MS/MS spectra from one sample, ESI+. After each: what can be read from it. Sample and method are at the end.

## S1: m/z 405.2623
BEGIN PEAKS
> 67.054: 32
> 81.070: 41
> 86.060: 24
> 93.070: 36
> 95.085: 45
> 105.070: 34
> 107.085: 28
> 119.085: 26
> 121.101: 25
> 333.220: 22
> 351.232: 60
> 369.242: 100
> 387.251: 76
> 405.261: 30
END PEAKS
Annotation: Likely formula C24H36O5 ([M+H]+, ion C24H37O5+). Likely class: Steroids and steroid derivatives. Elutes at 325 s.
Peaks: 405.261 = C24H37O5+ (precursor) | 387.251 = C24H35O4+ | 369.242 = C24H33O3+ | 351.232 = C24H31O2+ | 333.220 = C24H29O+ | 121.101 = C9H13+ | 119.085 = C9H11+ | 107.085 = C8H11+ | 105.070 = C8H9+ | 95.085 = C7H11+ | 93.070 = C7H9+ | 81.070 = C6H9+ | 67.054 = C5H7+

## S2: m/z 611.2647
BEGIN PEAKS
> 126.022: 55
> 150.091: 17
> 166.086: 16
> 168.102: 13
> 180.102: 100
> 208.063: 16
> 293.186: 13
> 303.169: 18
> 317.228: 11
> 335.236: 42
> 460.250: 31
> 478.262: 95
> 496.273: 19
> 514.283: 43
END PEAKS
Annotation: Likely formula C26H43NO10S2 ([M+NH4]+, ion C26H47N2O10S2+). Elutes at 323 s.
Candidates for C26H43NO10S2 [M+NH4]+, with the chance of each: CC(CCC(=O)NCCS(=O)(=O)O)C1CCC2C3C(=O)CC4CC(OS(=O)(=O)O)CCC4(C)C3CC(O)C12C (in silico), p=0.06 | CC(CCC(=O)NCCS(=O)(=O)O)C1CCC2C3C(OS(=O)(=O)O)CC4CC(=O)CCC4(C)C3CC(O)C12C (in silico), p=0.04 | none of these, p=0.90
Peaks: 514.283 = C26H44NO7S+ | 478.262 = C22H40NO10+ | 460.250 = C23H40O7S+• | 317.228 = C21H33S+ | 303.169 = C17H23N2O3+ | 293.186 = C16H25N2O3+ | 180.102 = C10H14NO2+ | 168.102 = C9H14NO2+ | 166.086 = C9H12NO2+ | 150.091 = C9H12NO+ | 126.022 = C2H8NO3S+

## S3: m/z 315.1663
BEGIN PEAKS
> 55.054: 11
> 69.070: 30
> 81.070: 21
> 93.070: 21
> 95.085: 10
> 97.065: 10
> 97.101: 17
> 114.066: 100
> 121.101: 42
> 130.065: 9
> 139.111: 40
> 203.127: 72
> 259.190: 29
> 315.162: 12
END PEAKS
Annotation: Ion formula probably C13H23N4O5+. This spectrum alone may not be enough to confirm it. Elutes at 155 s.
Peaks: 203.127 = C10H19O4+ | 139.111 = C9H15O+ | 130.065 = C9H8N+ | 121.101 = C9H13+ | 114.066 = C4H8N3O+ | 97.101 = C7H13+ | 97.065 = C6H9O+ | 95.085 = C7H11+ | 93.070 = C7H9+ | 81.070 = C6H9+ | 69.070 = C5H9+ | 55.054 = C4H7+

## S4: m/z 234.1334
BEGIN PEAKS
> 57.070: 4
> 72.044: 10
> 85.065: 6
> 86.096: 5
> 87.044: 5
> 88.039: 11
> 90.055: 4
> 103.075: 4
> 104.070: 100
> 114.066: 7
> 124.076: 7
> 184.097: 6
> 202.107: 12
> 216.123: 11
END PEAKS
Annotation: [M+H]+ of C10H19NO5; best candidate, uncertain: Methyl pantothenate, COC(=O)CCNC(=O)C(O)C(C)(C)CO. Likely class: Carboxylic acids and derivatives. Elutes at 228 s.
Candidates for C10H19NO5 [M+H]+, with the chance of each: Methyl pantothenate, COC(=O)CCNC(=O)C(O)C(C)(C)CO, p=0.63 | none of these, p=0.37
Peaks: 216.123 = C10H18NO4+ | 202.107 = C9H16NO4+ | 184.097 = C9H14NO3+ | 124.076 = C7H10NO+ | 104.070 = C4H10NO2+ | 103.075 = C5H11O2+ | 90.055 = C3H8NO2+ | 88.039 = C3H6NO2+ | 87.044 = C4H7O2+ | 86.096 = C5H12N+ | 85.065 = C5H9O+ | 72.044 = C3H6NO+ | 57.070 = C4H9+

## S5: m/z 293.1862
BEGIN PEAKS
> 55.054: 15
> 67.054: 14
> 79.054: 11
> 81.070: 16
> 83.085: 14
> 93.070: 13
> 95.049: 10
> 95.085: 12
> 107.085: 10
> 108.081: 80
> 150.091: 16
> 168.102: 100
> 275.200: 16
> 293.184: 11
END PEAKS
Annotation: Ion formula probably C16H25N2O3+. This scan alone may not settle the call. Elutes at 306 s.
Peaks: 293.184 = C16H25N2O3+ (precursor) | 168.102 = C9H14NO2+ | 150.091 = C9H12NO+ | 108.081 = C7H10N+ | 107.085 = C8H11+ | 95.085 = C7H11+ | 95.049 = C6H7O+ | 93.070 = C7H9+ | 83.085 = C6H11+ | 81.070 = C6H9+ | 79.054 = C6H7+ | 67.054 = C5H7+ | 55.054 = C4H7+

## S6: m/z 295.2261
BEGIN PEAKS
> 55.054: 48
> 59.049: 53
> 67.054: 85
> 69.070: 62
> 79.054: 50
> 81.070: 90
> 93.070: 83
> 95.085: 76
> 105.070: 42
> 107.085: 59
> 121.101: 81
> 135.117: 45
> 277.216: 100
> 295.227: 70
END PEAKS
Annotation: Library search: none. No confident formula. Mass differences fit H2O to 277.216. Low-mass fragments fit 135.117 C10H15+, 121.101 C9H13+, 107.085 C8H11+, 105.070 C8H9+, 95.085 C7H11+, 93.070 C7H9+, 81.070 C6H9+, 79.054 C6H7+, 69.070 C5H9+, 67.054 C5H7+, 59.049 C3H7O+, 55.054 C4H7+. Elutes at 287 s.

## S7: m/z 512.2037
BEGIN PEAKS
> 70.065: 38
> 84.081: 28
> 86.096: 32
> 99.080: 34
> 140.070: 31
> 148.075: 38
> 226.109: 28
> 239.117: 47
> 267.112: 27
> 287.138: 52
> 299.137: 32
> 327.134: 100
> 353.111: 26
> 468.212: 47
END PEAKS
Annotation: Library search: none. No confident formula. Low-mass fragments fit 140.070 C7H10NO2+, 99.080 C6H11O+, 86.096 C5H12N+, 84.081 C5H10N+, 70.065 C4H8N+. Often a marker: 86.096 (leucine or isoleucine immonium), 84.081 (lysine or pipecolate immonium), 70.065 (proline immonium); isomers are possible. Elutes at 249 s.

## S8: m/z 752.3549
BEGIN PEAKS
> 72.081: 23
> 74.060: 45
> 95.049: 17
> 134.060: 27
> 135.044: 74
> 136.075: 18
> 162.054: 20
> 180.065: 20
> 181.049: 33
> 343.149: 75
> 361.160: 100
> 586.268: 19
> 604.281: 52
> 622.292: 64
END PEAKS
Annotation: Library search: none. No confident formula. Low-mass fragments fit 136.075 C8H10NO+, 95.049 C6H7O+, 74.060 C3H8NO+, 72.081 C4H10N+. Often a marker: 136.075 (tyrosine immonium); isomers are possible. Elutes at 198 s.

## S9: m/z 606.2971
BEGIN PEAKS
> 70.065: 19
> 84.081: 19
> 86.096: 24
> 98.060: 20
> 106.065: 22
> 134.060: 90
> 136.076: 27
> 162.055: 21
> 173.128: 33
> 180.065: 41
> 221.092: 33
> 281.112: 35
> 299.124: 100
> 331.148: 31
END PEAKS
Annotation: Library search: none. No confident formula. Low-mass fragments fit 136.076 C8H10NO+, 106.065 C7H8N+, 98.060 C5H8NO+, 86.096 C5H12N+, 84.081 C5H10N+, 70.065 C4H8N+. Often a marker: 136.076 (tyrosine immonium), 86.096 (leucine or isoleucine immonium), 84.081 (lysine or pipecolate immonium); isomers are possible. Elutes at 200 s.

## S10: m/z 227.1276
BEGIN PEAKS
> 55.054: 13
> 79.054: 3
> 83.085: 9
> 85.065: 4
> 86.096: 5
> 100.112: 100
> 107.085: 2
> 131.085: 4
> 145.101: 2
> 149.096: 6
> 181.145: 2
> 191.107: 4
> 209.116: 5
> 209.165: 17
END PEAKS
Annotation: Composition C12H19O4+; not identified further. This scan alone may not settle the call. Much of the strong signal is not assigned to this ion. Elutes at 221 s.

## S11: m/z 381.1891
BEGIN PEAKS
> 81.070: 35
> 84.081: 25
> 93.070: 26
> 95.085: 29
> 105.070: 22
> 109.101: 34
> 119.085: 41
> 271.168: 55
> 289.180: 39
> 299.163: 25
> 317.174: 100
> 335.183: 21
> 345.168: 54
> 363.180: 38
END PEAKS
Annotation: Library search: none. No confident formula. Mass differences fit 2 H2O to 345.168, CH2O2 to 335.183, CH2O2 + H2O to 317.174. Low-mass fragments fit 119.085 C9H11+, 109.101 C8H13+, 105.070 C8H9+, 95.085 C7H11+, 93.070 C7H9+, 84.081 C5H10N+, 81.070 C6H9+. Often a marker: 84.081 (lysine or pipecolate immonium); isomers are possible. Elutes at 245 s.

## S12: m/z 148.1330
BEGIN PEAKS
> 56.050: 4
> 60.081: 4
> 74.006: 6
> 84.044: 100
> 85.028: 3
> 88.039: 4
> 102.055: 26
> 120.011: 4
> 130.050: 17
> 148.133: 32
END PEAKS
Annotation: Ion formula probably C7H18NO2+. This spectrum alone may not be enough to confirm it. Much of the strong signal is not assigned to this ion. Elutes at 65 s.

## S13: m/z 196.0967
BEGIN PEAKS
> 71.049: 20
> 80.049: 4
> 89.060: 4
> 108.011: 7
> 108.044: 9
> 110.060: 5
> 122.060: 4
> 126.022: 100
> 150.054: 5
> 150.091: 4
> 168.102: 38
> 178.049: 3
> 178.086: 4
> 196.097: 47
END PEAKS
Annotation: Ion formula probably C10H14NO3+. Elutes at 77 s.

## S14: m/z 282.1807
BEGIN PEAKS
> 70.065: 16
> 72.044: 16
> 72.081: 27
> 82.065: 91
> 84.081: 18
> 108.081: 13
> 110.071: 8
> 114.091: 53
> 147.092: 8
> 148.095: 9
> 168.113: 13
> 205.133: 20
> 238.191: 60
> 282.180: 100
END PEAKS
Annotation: Composition C14H24N3O3+; not identified further. This scan alone may not settle the call. Elutes at 208 s.
Peaks: 282.180 = C14H24N3O3+ (precursor) | 238.191 = C13H24N3O+ | 205.133 = C12H17N2O+ | 168.113 = C8H14N3O+ | 147.092 = C9H11N2+ | 114.091 = C6H12NO+ | 110.071 = C5H8N3+ | 108.081 = C7H10N+ | 84.081 = C5H10N+ | 82.065 = C5H8N+ | 72.081 = C4H10N+ | 72.044 = C3H6NO+ | 70.065 = C4H8N+

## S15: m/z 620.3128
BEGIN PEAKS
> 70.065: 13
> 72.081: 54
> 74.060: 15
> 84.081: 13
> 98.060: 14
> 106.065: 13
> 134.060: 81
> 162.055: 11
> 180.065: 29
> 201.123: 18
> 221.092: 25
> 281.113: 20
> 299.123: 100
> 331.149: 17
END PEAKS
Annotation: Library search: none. No confident formula. Low-mass fragments fit 106.065 C7H8N+, 98.060 C5H8NO+, 84.081 C5H10N+, 74.060 C3H8NO+, 72.081 C4H10N+, 70.065 C4H8N+. Elutes at 202 s.

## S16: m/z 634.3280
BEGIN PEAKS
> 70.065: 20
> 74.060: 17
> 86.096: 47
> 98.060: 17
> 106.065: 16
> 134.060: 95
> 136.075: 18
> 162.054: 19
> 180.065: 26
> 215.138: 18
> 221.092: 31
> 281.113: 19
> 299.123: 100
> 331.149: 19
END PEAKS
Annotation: Ion formula probably C27H48N5O12+. Elutes at 221 s.
Peaks: 331.149 = C14H23N2O7+ | 299.123 = C13H19N2O6+ | 281.113 = C13H17N2O5+ | 221.092 = C11H13N2O3+ | 215.138 = C10H19N2O3+ | 180.065 = C9H10NO3+ | 162.054 = C9H8NO2+ | 136.075 = C8H10NO+ | 134.060 = C8H8NO+ | 106.065 = C7H8N+ | 98.060 = C5H8NO+ | 86.096 = C5H12N+ | 74.060 = C3H8NO+ | 70.065 = C4H8N+

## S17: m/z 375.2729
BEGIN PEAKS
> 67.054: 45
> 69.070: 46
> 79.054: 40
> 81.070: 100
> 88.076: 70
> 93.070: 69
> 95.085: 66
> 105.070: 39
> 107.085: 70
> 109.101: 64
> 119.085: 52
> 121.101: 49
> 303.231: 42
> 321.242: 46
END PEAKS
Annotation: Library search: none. No confident formula. Mass differences fit 3 H2O to 321.242. Low-mass fragments fit 121.101 C9H13+, 119.085 C9H11+, 109.101 C8H13+, 107.085 C8H11+, 105.070 C8H9+, 95.085 C7H11+, 93.070 C7H9+, 88.076 C4H10NO+, 81.070 C6H9+, 79.054 C6H7+, 69.070 C5H9+, 67.054 C5H7+. Elutes at 301 s.

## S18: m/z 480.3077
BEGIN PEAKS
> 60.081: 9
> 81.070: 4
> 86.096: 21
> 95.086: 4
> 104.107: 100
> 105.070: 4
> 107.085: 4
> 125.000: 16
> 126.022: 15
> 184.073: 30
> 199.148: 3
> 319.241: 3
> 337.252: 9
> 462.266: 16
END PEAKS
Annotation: Likely the lipid LPC 15:1 (C23H46NO7P, [M+H]+). Elutes at 313 s.
Peaks: 184.073 = C5H15NO4P+ | 125.000 = C2H6O4P+ | 104.107 = C5H14NO+ | 86.096 = C5H12N+ | 60.081 = C3H10N+

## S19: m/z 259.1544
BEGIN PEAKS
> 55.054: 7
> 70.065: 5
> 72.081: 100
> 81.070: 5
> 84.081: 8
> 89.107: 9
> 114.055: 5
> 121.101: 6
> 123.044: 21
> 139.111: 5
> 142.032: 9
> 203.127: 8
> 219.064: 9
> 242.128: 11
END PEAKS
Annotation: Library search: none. Tentative formulas, best first: C14H19N4O+ (score 0.89, explains 63%). If right, neutral C14H18N4O, [M+H]+. If C14H19N4O+: main product ions: 242.128 C14H16N3O+, 139.111 C9H15O+, 121.101 C9H13+, 89.107 C4H13N2+, 84.081 C5H10N+, 81.070 C6H9+, 72.081 C4H10N+, 70.065 C4H8N+, 55.054 C4H7+. Mass differences fit NH3 to 242.128. Elutes at 207 s.

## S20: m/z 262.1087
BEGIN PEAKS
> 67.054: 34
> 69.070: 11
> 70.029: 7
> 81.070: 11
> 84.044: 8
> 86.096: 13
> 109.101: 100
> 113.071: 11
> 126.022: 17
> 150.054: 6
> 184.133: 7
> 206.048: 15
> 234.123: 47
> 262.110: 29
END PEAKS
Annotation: Likely formula C11H19NO4S ([M+H]+, ion C11H20NO4S+). Elutes at 225 s.
Peaks: 262.110 = C11H20NO4S+ (precursor) | 206.048 = C7H12NO4S+ | 184.133 = C10H18NO2+ | 150.054 = C8H8NO2+ | 126.022 = C2H8NO3S+ | 109.101 = C8H13+ | 86.096 = C5H12N+ | 84.044 = C4H6NO+ | 81.070 = C6H9+ | 70.029 = C3H4NO+ | 69.070 = C5H9+ | 67.054 = C5H7+

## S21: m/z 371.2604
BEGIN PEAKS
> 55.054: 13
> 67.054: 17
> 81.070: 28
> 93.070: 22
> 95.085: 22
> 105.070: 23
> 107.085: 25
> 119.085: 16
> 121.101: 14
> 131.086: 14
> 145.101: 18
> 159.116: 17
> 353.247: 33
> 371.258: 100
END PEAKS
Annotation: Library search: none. No confident formula. Low-mass fragments fit 159.116 C12H15+, 145.101 C11H13+, 131.086 C10H11+, 121.101 C9H13+, 119.085 C9H11+, 107.085 C8H11+, 105.070 C8H9+, 95.085 C7H11+, 93.070 C7H9+, 81.070 C6H9+, 67.054 C5H7+, 55.054 C4H7+. Elutes at 311 s.

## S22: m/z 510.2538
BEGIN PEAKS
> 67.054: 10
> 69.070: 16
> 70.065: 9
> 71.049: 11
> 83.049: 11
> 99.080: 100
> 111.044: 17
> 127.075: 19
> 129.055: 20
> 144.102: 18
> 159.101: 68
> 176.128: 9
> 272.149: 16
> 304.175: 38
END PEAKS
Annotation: Likely formula C23H35N5O8 ([M+H]+, ion C23H36N5O8+). This scan alone may not settle the call. Elutes at 248 s.
Peaks: 176.128 = C8H18NO3+ | 159.101 = C8H15O3+ | 144.102 = C7H14NO2+ | 129.055 = C6H9O3+ | 127.075 = C7H11O2+ | 111.044 = C6H7O2+ | 99.080 = C6H11O+ | 83.049 = C5H7O+ | 71.049 = C4H7O+ | 70.065 = C4H8N+ | 69.070 = C5H9+ | 67.054 = C5H7+

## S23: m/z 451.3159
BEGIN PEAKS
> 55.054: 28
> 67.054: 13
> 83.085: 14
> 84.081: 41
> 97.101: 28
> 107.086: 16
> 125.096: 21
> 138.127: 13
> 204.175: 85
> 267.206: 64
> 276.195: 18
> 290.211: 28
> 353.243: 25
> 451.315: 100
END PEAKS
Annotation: Likely formula C25H42N2O5 ([M+H]+, ion C25H43N2O5+). Elutes at 358 s.
Peaks: 451.315 = C25H43N2O5+ (precursor) | 353.243 = C19H33N2O4+ | 290.211 = C18H28NO2+ | 276.195 = C17H26NO2+ | 267.206 = C15H27N2O2+ | 204.175 = C14H22N+ | 138.127 = C9H16N+ | 125.096 = C8H13O+ | 107.086 = C8H11+ | 97.101 = C7H13+ | 84.081 = C5H10N+ | 83.085 = C6H11+ | 67.054 = C5H7+ | 55.054 = C4H7+

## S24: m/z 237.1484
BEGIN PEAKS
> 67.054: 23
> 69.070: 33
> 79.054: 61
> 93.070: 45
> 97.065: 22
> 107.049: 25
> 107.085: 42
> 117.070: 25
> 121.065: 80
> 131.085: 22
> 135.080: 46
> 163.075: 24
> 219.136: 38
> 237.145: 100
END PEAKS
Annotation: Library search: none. No confident formula. Low-mass fragments fit 135.080 C9H11O+, 131.085 C10H11+, 121.065 C8H9O+, 117.070 C9H9+, 107.085 C8H11+, 107.049 C7H7O+, 97.065 C6H9O+, 93.070 C7H9+, 79.054 C6H7+, 69.070 C5H9+, 67.054 C5H7+. Elutes at 230 s.

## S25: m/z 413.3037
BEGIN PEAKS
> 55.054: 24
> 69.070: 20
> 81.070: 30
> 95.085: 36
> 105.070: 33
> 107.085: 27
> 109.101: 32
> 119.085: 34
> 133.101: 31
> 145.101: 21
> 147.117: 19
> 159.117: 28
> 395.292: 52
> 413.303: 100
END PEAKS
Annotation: Composition C27H41O3+; not identified further. Likely class: Steroids and steroid derivatives. Elutes at 355 s.
Peaks: 413.303 = C27H41O3+ (precursor) | 159.117 = C12H15+ | 147.117 = C11H15+ | 145.101 = C11H13+ | 133.101 = C10H13+ | 119.085 = C9H11+ | 109.101 = C8H13+ | 107.085 = C8H11+ | 105.070 = C8H9+ | 95.085 = C7H11+ | 81.070 = C6H9+ | 69.070 = C5H9+ | 55.054 = C4H7+

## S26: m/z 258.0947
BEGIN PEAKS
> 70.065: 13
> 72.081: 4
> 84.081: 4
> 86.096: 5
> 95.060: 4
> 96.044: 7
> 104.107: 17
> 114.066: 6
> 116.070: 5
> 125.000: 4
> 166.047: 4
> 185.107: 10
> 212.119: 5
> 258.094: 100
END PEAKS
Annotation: [M+Na]+ of C9H17NO6; probably Methyl 2-acetamido-2-deoxy-glucopyranoside, COC1OC(CO)C(O)C(O)C1NC(C)=O or a near isomer. Likely class: Organooxygen compounds. This ion alone may not settle the call. Elutes at 66 s.
Peaks: 258.094 = C9H17NNaO6+ (precursor) | 166.047 = C6H9NNaO3+ | 116.070 = C5H10NO2+ | 104.107 = C5H14NO+ | 96.044 = C5H6NO+ | 86.096 = C5H12N+ | 84.081 = C5H10N+ | 72.081 = C4H10N+ | 70.065 = C4H8N+

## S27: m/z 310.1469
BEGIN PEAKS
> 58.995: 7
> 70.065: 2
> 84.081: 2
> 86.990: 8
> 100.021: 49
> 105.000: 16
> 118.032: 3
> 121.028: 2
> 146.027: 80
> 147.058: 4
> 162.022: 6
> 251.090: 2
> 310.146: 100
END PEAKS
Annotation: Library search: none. Tentative formulas, best first: C16H24NO3S+ (score 0.90, explains 85%). If right, neutral C16H23NO3S, [M+H]+. If C16H24NO3S+: assigned ions: 162.022 C5H8NO3S+, 146.027 C5H8NO2S+, 118.032 C4H8NOS+, 105.000 C3H5O2S+, 100.021 C4H6NS+, 86.990 C3H3OS+, 58.995 C2H3S+. Elutes at 229 s.

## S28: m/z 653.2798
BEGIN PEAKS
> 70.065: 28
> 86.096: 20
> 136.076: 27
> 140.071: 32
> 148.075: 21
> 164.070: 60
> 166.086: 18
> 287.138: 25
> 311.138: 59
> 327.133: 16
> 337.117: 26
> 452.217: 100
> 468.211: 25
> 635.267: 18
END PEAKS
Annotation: Ion formula probably C33H41N4O10+. Elutes at 246 s.
Peaks: 635.267 = C33H39N4O9+ | 468.211 = C25H30N3O6+ | 452.217 = C25H30N3O5+ | 337.117 = C19H17N2O4+ | 327.133 = C18H19N2O4+ | 311.138 = C18H19N2O3+ | 287.138 = C16H19N2O3+ | 166.086 = C9H12NO2+ | 164.070 = C9H10NO2+ | 148.075 = C9H10NO+ | 140.071 = C7H10NO2+ | 136.076 = C8H10NO+ | 86.096 = C5H12N+ | 70.065 = C4H8N+

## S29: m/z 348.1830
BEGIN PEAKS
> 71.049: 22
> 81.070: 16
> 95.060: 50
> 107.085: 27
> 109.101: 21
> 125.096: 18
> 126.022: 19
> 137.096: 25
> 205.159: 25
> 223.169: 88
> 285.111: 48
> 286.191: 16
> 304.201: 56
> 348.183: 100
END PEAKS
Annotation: Likely formula C16H29NO5S ([M+H]+, ion C16H30NO5S+). This scan alone may not settle the call. Elutes at 265 s.
Peaks: 348.183 = C16H30NO5S+ (precursor) | 223.169 = C14H23O2+ | 205.159 = C14H21O+ | 137.096 = C9H13O+ | 126.022 = C2H8NO3S+ | 125.096 = C8H13O+ | 109.101 = C8H13+ | 107.085 = C8H11+ | 81.070 = C6H9+ | 71.049 = C4H7O+

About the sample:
Species: Mus musculus
Mass spectrometer: Q Exactive
Study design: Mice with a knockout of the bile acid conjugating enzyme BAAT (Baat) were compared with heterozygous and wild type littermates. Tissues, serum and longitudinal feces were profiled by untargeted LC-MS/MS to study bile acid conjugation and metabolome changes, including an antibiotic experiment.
Extract: 70% methanol
Genotype: heterozygous Baat knockout
Material: feces
Project: BAAT knockout mouse metabolome
Repository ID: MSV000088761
